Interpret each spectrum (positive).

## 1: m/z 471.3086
471.307,100 <precursor>
466.258,9
465.253,9
454.304,8
453.298,48 <C27H42NaO4+ (loss of H2O)>
185.132,8
181.105,11
180.101,25
171.117,7 <C13H15+>
159.117,11 <C12H15+>
157.101,8 <C12H13+>
145.101,21 <C11H13+>
133.101,9 <C10H13+>
123.117,10 <C9H15+>
121.101,11 <C9H13+>
119.086,10 <C9H11+>
109.102,16 <C8H13+>
107.086,15 <C8H11+>
95.086,17 <C7H11+>
93.070,9 <C7H9+>
81.070,13 <C6H9+>
69.070,8 <C5H9+>
Identity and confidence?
Likely formula C27H44O5 ([M+Na]+, ion C27H44NaO5+). This scan alone may not settle the call. tR 5.2 min.
Candidates for C27H44O5 [M+Na]+, with the chance of each: 2-Deoxyecdysone, CC(C(O)CCC(C)(C)O)C1CCC2(O)C3=CC(=O)C4CC(O)CCC4(C)C3CCC12C: 11%; something else: 89%

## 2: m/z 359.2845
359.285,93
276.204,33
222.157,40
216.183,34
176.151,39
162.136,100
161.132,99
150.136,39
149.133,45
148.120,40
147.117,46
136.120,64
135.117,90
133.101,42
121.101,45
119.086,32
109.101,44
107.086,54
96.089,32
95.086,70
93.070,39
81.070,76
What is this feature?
Low-mass fragments fit 149.133 C11H17+, 147.117 C11H15+, 135.117 C10H15+, 133.101 C10H13+, 121.101 C9H13+, 119.086 C9H11+, 109.101 C8H13+, 107.086 C8H11+, 95.086 C7H11+, 93.070 C7H9+, 81.070 C6H9+. tR 5.2 min.

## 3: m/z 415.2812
415.281,100 <precursor>
397.312,3
379.301,1
357.279,1 <C24H37O2+ (loss of H3NaO2)>
255.210,1 <C19H27+>
213.164,1 <C16H21+>
201.163,1 <C15H21+>
161.133,1 <C12H17+>
159.117,1 <C12H15+>
149.133,1 <C11H17+>
147.117,1 <C11H15+>
145.101,1 <C11H13+>
135.117,1 <C10H15+>
133.101,1 <C10H13+>
121.101,1 <C9H13+>
119.086,1 <C9H11+>
109.101,1 <C8H13+>
107.086,1 <C8H11+>
105.070,1 <C8H9+>
95.086,2 <C7H11+>
81.070,1 <C6H9+>
69.071,1 <C5H9+>
Which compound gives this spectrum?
The ion is C24H40NaO4+. Class: Steroids and steroid derivatives. tR 5.1 min.

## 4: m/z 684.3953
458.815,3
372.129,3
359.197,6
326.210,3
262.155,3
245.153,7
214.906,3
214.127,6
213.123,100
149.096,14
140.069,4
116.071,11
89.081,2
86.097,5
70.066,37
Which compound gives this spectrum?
Low-mass fragments fit 116.071 C5H10NO2+, 70.066 C4H8N+. tR 5.1 min.

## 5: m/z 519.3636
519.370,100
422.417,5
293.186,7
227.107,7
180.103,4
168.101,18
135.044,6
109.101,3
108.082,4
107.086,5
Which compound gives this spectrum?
Low-mass fragments fit 109.101 C8H13+, 107.086 C8H11+. tR 5.2 min.

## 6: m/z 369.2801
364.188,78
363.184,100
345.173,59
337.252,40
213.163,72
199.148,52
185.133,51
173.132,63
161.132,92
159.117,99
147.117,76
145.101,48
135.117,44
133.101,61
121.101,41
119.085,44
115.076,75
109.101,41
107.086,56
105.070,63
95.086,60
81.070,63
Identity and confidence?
Low-mass fragments fit 173.132 C13H17+, 161.132 C12H17+, 159.117 C12H15+, 147.117 C11H15+, 145.101 C11H13+, 135.117 C10H15+, 133.101 C10H13+, 121.101 C9H13+, 119.085 C9H11+, 115.076 C6H11O2+, 109.101 C8H13+, 107.086 C8H11+, 105.070 C8H9+, 95.086 C7H11+, 81.070 C6H9+. tR 5.3 min.

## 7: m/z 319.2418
319.242,100 <precursor>
263.179,14 <C20H23+ (loss of C4H8)>
249.164,6 <C19H21+ (loss of C5H10)>
237.164,6 <C18H21+ (loss of C6H10)>
223.148,15 <C17H19+ (loss of C7H12)>
211.148,11 <C16H19+>
209.132,15 <C16H17+>
195.116,6 <C15H15+>
185.133,5 <C14H17+>
173.133,6 <C13H17+>
171.117,5 <C13H15+>
159.117,10 <C12H15+>
157.101,6 <C12H13+>
137.059,12
135.080,11
131.085,6 <C10H11+>
121.101,7 <C9H13+>
109.102,5 <C8H13+>
107.086,7 <C8H11+>
105.070,6 <C8H9+>
95.086,10 <C7H11+>
81.070,8 <C6H9+>
What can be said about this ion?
Tentative composition C24H31+. tR 5.2 min.

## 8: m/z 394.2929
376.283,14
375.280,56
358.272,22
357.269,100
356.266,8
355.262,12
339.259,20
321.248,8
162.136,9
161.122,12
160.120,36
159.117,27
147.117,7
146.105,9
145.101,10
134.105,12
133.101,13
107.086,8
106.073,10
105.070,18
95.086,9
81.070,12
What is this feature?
Low-mass fragments fit 159.117 C12H15+, 147.117 C11H15+, 145.101 C11H13+, 133.101 C10H13+, 107.086 C8H11+, 105.070 C8H9+, 95.086 C7H11+, 81.070 C6H9+. tR 5.3 min.

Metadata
Species: Rattus norvegicus
Instrument: Q Exactive
Preparation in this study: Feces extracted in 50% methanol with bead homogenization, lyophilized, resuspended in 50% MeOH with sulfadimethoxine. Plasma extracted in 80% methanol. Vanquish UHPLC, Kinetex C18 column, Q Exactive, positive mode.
This injection: latitude and longitude as deposited: 42.06 N, 87.67 W; material: feces; strain: Sprague Dawley; method: C18 reverse phase, positive mode, Q Exactive; extract: methanol-water methanol-water (1:1); time: time point 2; treatment: prebiotic diet (GOS and polydextrose)
Dataset: ONR Primary - Stool and Plasma
Tags: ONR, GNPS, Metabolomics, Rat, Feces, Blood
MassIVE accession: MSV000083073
